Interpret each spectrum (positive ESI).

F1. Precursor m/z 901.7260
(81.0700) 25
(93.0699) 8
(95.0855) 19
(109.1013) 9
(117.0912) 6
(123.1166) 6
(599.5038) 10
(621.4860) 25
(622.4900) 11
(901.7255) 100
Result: Best ion formula, uncertain: C57H98NaO6+. RT 6.5 min.
Assigned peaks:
  81.0700 = C6H9+
  93.0699 = C7H9+
  95.0855 = C7H11+
  109.1013 = C8H13+
  117.0912 = C6H13O2+
  123.1166 = C9H15+
  901.7255 = precursor

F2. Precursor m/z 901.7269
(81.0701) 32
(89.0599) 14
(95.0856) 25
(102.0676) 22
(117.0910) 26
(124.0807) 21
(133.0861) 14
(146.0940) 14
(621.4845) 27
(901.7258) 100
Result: Best ion formula, uncertain: C57H98NaO6+. RT 5.8 min.
Assigned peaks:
  81.0701 = C6H9+
  95.0856 = C7H11+
  117.0910 = C6H13O2+
  901.7258 = precursor

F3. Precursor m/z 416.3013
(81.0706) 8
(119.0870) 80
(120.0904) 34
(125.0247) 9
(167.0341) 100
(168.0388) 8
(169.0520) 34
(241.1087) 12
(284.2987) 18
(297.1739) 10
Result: Composition C22H42NO6+; not identified further. A better scan would help confirm this. RT 5.6 min.

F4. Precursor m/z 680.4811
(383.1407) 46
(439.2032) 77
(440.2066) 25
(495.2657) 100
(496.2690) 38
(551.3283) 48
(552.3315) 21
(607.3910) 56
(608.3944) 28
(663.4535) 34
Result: [M+NH4]+ of C42H63O4P, probably Tris(2,4-di-tert-butylphenyl)phosphate, CC(C)(C)c1ccc(OP(=O)(Oc2ccc(C(C)(C)C)cc2C(C)(C)C)Oc2ccc(C(C)(C)C)cc2C(C)(C)C)c(C(C)(C)C)c1. Likely class: Organic phosphoric acids and derivatives. Estimated probability 0.84. RT 5.8 min.
Assigned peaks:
  383.1407 = C22H24O4P+
  439.2032 = C26H32O4P+
  495.2657 = C30H40O4P+ (loss of C12H27N)
  551.3283 = C34H48O4P+ (loss of C8H19N)
  607.3910 = C38H56O4P+ (loss of C4H11N)
  663.4535 = C42H64O4P+ (loss of NH3)
Ranked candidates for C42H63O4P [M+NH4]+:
  0.84 Tris(2,4-di-tert-butylphenyl)phosphate, CC(C)(C)c1ccc(OP(=O)(Oc2ccc(C(C)(C)C)cc2C(C)(C)C)Oc2ccc(C(C)(C)C)cc2C(C)(C)C)c(C(C)(C)C)c1
  0.16 something else

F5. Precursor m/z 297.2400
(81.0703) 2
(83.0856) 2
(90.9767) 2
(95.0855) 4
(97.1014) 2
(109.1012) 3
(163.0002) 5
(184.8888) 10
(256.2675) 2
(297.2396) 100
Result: Unassigned. RT 5.5 min.

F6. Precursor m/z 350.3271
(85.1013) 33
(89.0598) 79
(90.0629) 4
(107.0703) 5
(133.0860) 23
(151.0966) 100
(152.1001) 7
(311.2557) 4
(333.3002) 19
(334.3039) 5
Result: Tentatively 2-[2-(2-tridecoxyethoxy)ethoxy]ethanol, CCCCCCCCCCCCCOCCOCCOCCO or a related isomer (C19H40O4, [M+NH4]+). Likely class: Organooxygen compounds. Estimated probability 0.57. RT 5.5 min.
Assigned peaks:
  85.1013 = C6H13+
  107.0703 = C4H11O3+
  151.0966 = C6H15O4+ (loss of C13H29N)
  333.3002 = C19H41O4+ (loss of NH3)
Ranked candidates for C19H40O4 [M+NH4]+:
  0.57 2-[2-(2-tridecoxyethoxy)ethoxy]ethanol, CCCCCCCCCCCCCOCCOCCOCCO
  0.43 something else

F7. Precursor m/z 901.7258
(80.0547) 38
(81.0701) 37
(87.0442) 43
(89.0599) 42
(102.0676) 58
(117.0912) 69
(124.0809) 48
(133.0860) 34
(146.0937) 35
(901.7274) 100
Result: Best ion formula, uncertain: C57H98NaO6+. RT 6.0 min.
Assigned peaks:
  81.0701 = C6H9+
  87.0442 = C4H7O2+
  117.0912 = C6H13O2+
  901.7274 = precursor

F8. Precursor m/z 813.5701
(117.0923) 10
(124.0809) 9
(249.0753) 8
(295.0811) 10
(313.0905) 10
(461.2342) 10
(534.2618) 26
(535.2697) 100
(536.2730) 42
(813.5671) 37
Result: Best ion formula, uncertain: C53H73N4O3+. Estimated probability 0.58. RT 6.5 min.
Assigned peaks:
  117.0923 = C6H13O2+
  249.0753 = C14H9N4O+
  295.0811 = C15H11N4O3+
  461.2342 = C30H29N4O+
  535.2697 = C33H35N4O3+
  813.5671 = precursor
Ranked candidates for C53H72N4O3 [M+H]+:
  0.16 C=Cc1c(C)c2cc3nc(c4c5[nH]c(cc6nc(cc1[nH]2)C(C)=C6CC)c(C)c5C(=O)C4)C(CCC(=O)OCC=C(C)CCCC(C)CCCC(C)CCCC(C)C)C3C
  0.84 something else

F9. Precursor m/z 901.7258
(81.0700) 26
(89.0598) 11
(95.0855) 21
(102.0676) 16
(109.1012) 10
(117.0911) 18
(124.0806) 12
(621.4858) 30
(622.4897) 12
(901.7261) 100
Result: Best ion formula, uncertain: C57H98NaO6+. RT 6.2 min.
Assigned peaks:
  81.0700 = C6H9+
  95.0855 = C7H11+
  109.1012 = C8H13+
  117.0911 = C6H13O2+
  901.7261 = precursor

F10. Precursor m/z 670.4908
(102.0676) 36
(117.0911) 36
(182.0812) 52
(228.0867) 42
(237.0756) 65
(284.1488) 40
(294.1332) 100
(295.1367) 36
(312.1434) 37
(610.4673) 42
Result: Losses from the precursor: C2H4O2 to 610.4673. RT 6.0 min.

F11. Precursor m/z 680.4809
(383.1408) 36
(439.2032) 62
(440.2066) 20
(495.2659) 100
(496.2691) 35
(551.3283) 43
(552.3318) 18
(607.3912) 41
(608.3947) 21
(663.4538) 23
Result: [M+NH4]+ of C42H63O4P, probably Tris(2,4-di-tert-butylphenyl)phosphate, CC(C)(C)c1ccc(OP(=O)(Oc2ccc(C(C)(C)C)cc2C(C)(C)C)Oc2ccc(C(C)(C)C)cc2C(C)(C)C)c(C(C)(C)C)c1. Estimated probability 0.86. RT 5.9 min.
Assigned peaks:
  383.1408 = C22H24O4P+
  439.2032 = C26H32O4P+
  495.2659 = C30H40O4P+ (loss of C12H27N)
  551.3283 = C34H48O4P+ (loss of C8H19N)
  607.3912 = C38H56O4P+ (loss of C4H11N)
  663.4538 = C42H64O4P+ (loss of NH3)
Ranked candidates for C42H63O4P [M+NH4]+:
  0.86 Tris(2,4-di-tert-butylphenyl)phosphate, CC(C)(C)c1ccc(OP(=O)(Oc2ccc(C(C)(C)C)cc2C(C)(C)C)Oc2ccc(C(C)(C)C)cc2C(C)(C)C)c(C(C)(C)C)c1
  0.14 something else

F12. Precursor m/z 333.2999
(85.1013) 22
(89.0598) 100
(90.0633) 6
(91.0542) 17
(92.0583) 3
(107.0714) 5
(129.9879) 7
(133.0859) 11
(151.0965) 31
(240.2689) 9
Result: Tentatively 2-[2-(2-tridecoxyethoxy)ethoxy]ethanol, CCCCCCCCCCCCCOCCOCCOCCO or a related isomer (C19H40O4, [M+H]+). Estimated probability 0.62. RT 5.6 min.
Assigned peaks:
  85.1013 = C6H13+
  91.0542 = C7H7+
  107.0714 = C4H11O3+
  151.0965 = C6H15O4+ (loss of C13H26)
Ranked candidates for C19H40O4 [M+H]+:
  0.62 2-[2-(2-tridecoxyethoxy)ethoxy]ethanol, CCCCCCCCCCCCCOCCOCCOCCO
  0.04 2-[2-[2-(11-methyldodecoxy)ethoxy]ethoxy]ethanol, CC(C)CCCCCCCCCCOCCOCCOCCO
  0.34 something else

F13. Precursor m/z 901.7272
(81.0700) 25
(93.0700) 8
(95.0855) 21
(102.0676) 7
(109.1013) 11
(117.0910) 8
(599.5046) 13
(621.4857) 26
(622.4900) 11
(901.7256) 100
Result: Best ion formula, uncertain: C57H98NaO6+. RT 6.4 min.
Assigned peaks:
  81.0700 = C6H9+
  93.0700 = C7H9+
  95.0855 = C7H11+
  109.1013 = C8H13+
  117.0910 = C6H13O2+
  901.7256 = precursor

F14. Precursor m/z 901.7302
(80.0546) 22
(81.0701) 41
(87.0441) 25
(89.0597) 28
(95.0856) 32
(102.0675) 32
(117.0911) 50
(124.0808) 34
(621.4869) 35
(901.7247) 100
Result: Best ion formula, uncertain: C57H98NaO6+. RT 5.7 min.
Assigned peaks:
  81.0701 = C6H9+
  87.0441 = C4H7O2+
  95.0856 = C7H11+
  117.0911 = C6H13O2+
  901.7247 = precursor

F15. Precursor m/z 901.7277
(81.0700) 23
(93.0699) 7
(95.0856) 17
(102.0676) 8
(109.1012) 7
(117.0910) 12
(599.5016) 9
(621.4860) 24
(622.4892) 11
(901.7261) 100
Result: Best ion formula, uncertain: C57H98NaO6+. RT 6.3 min.
Assigned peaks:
  81.0700 = C6H9+
  93.0699 = C7H9+
  95.0856 = C7H11+
  109.1012 = C8H13+
  117.0910 = C6H13O2+
  901.7261 = precursor

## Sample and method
Source: Zea mays with Bacillus subtilis
Instrument: Q-Exactive
Preparation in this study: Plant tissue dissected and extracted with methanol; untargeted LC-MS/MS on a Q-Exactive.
Treatment: Bacillus subtilis inoculation
Material: corn plant tissue
Extract: methanol
Data set: Corn-Bacillus Interaction V
MassIVE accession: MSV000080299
